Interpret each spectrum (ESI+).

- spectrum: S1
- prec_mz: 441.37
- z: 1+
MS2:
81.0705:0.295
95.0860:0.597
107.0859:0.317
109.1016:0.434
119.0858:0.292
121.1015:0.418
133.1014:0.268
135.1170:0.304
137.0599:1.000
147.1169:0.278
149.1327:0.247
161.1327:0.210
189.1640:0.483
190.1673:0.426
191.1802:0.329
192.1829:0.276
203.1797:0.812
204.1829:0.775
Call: Low-mass fragments fit 161.1327 C12H17+, 149.1327 C11H17+, 147.1169 C11H15+, 135.1170 C10H15+, 119.0858 C9H11+, 109.1016 C8H13+, 107.0859 C8H11+, 95.0860 C7H11+, 81.0705 C6H9+. RT 7.0 min.

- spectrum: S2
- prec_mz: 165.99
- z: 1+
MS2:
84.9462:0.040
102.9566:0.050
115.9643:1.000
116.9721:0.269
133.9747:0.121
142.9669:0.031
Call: Likely inorganic or metal-containing ion. Confidence 0.80. RT 7.0 min.

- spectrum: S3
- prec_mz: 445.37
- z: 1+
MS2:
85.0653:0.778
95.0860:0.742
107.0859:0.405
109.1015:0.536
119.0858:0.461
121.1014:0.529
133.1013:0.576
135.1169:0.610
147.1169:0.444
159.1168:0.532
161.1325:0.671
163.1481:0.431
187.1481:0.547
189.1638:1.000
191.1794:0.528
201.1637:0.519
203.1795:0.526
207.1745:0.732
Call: Low-mass fragments fit 163.1481 C12H19+, 161.1325 C12H17+, 159.1168 C12H15+, 147.1169 C11H15+, 135.1169 C10H15+, 119.0858 C9H11+, 109.1015 C8H13+, 107.0859 C8H11+, 95.0860 C7H11+, 85.0653 C5H9O+. RT 7.1 min.

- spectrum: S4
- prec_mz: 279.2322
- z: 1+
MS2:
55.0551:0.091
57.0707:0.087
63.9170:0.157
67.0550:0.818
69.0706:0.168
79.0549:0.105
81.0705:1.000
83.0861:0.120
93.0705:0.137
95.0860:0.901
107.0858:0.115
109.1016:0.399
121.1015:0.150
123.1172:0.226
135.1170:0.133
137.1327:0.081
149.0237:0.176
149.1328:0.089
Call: Low-mass fragments fit 149.1328 C11H17+, 137.1327 C10H17+, 135.1170 C10H15+, 123.1172 C9H15+, 109.1016 C8H13+, 107.0858 C8H11+, 95.0860 C7H11+, 93.0705 C7H9+, 83.0861 C6H11+, 81.0705 C6H9+, 79.0549 C6H7+. RT 7.1 min.

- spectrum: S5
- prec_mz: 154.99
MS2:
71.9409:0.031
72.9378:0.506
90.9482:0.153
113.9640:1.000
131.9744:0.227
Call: Likely inorganic or metal-containing ion. Confidence 0.80. RT 7.1 min.

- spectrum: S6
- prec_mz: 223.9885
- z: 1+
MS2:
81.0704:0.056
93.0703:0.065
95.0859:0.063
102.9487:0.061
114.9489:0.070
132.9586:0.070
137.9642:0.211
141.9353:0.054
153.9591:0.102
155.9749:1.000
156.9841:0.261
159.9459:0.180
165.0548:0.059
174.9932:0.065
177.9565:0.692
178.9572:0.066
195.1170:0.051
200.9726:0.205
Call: Likely inorganic or metal-containing ion. Confidence 0.80. RT 7.1 min.

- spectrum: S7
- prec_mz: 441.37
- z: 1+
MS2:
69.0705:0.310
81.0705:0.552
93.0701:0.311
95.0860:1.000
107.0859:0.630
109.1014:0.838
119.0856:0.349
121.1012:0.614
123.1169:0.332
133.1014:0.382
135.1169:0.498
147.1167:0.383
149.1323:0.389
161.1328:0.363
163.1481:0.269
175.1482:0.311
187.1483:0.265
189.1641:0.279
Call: Low-mass fragments fit 163.1481 C12H19+, 161.1328 C12H17+, 149.1323 C11H17+, 147.1167 C11H15+, 135.1169 C10H15+, 123.1169 C9H15+, 119.0856 C9H11+, 109.1014 C8H13+, 107.0859 C8H11+, 95.0860 C7H11+, 93.0701 C7H9+, 81.0705 C6H9+, 69.0705 C5H9+. RT 7.1 min.

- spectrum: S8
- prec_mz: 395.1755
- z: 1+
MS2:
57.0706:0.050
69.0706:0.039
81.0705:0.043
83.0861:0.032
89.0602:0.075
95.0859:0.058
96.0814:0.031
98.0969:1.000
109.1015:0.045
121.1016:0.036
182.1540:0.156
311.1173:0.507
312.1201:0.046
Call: Low-mass fragments fit 98.0969 C6H12N+, 95.0859 C7H11+, 89.0602 C4H9O2+. RT 7.1 min.

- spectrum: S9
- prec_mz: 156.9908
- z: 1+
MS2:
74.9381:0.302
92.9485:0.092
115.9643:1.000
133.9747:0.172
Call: Likely inorganic or metal-containing ion. Confidence 0.80. RT 7.1 min.

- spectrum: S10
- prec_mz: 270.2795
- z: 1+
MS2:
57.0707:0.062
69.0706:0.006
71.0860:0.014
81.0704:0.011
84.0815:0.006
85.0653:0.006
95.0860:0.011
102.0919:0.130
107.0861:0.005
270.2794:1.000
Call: Low-mass fragments fit 102.0919 C5H12NO+, 71.0860 C5H11+. RT 7.1 min.

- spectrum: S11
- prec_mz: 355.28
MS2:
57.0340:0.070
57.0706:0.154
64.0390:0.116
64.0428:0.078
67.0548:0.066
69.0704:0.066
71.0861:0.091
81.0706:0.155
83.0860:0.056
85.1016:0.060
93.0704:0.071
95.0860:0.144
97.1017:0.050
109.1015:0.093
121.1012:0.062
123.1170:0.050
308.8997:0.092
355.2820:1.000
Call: Low-mass fragments fit 123.1170 C9H15+, 109.1015 C8H13+, 97.1017 C7H13+, 95.0860 C7H11+, 93.0704 C7H9+, 85.1016 C6H13+, 83.0860 C6H11+, 71.0861 C5H11+, 69.0704 C5H9+, 67.0548 C5H7+, 57.0340 C3H5O+. RT 7.1 min.

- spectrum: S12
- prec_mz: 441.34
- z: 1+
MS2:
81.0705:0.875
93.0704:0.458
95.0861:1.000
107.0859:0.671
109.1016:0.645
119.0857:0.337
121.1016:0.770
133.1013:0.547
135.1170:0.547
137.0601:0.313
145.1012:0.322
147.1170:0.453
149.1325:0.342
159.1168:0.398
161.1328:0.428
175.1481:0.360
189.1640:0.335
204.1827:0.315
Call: Low-mass fragments fit 161.1328 C12H17+, 159.1168 C12H15+, 149.1325 C11H17+, 147.1170 C11H15+, 145.1012 C11H13+, 137.0601 C8H9O2+, 135.1170 C10H15+, 119.0857 C9H11+, 109.1016 C8H13+, 107.0859 C8H11+, 95.0861 C7H11+, 93.0704 C7H9+, 81.0705 C6H9+. RT 7.0 min.

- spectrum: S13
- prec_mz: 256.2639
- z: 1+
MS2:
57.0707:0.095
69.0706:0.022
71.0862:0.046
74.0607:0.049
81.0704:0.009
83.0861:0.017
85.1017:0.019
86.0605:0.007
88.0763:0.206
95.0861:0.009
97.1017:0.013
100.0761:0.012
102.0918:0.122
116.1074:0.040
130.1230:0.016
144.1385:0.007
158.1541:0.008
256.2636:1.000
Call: Low-mass fragments fit 130.1230 C7H16NO+, 116.1074 C6H14NO+, 102.0918 C5H12NO+, 100.0761 C5H10NO+, 97.1017 C7H13+, 88.0763 C4H10NO+, 85.1017 C6H13+, 83.0861 C6H11+, 74.0607 C3H8NO+. RT 7.1 min.

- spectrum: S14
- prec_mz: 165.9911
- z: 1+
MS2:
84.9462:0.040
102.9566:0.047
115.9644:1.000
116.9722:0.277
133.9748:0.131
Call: Likely inorganic or metal-containing ion. Confidence 0.80. RT 7.1 min.

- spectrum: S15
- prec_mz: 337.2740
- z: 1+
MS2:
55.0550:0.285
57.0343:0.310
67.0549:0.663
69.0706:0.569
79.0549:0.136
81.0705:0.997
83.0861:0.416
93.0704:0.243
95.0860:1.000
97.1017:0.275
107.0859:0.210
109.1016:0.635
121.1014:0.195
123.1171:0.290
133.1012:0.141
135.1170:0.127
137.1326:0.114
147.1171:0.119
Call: Low-mass fragments fit 147.1171 C11H15+, 137.1326 C10H17+, 135.1170 C10H15+, 123.1171 C9H15+, 109.1016 C8H13+, 107.0859 C8H11+, 97.1017 C7H13+, 95.0860 C7H11+, 93.0704 C7H9+, 83.0861 C6H11+, 81.0705 C6H9+, 79.0549 C6H7+. RT 7.0 min.

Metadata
Source: Euphorbiaceae
MS platform: Q-Exactive Plus
Preparation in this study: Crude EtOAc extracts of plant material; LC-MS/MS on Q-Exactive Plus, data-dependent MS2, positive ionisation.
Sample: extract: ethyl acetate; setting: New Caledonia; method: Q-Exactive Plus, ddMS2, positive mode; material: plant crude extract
Title: New Caledonian Euphorbiaceae part2
